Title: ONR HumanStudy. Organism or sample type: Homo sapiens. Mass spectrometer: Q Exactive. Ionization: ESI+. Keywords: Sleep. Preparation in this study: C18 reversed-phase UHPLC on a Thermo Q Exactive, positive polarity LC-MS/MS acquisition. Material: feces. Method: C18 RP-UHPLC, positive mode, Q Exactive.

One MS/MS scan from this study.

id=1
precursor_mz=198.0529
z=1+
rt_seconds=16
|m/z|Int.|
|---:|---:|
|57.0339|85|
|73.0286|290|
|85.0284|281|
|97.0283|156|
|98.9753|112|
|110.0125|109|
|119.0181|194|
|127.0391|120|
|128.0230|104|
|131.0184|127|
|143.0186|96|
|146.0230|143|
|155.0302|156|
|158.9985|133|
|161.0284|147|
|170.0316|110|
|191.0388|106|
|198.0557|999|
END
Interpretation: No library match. No formula scored well. Mass differences fit C2H8NO4P to 57.0339. Low-mass fragments fit 85.0284 C4H5O2+, 73.0286 C3H5O2+, 57.0339 C3H5O+.
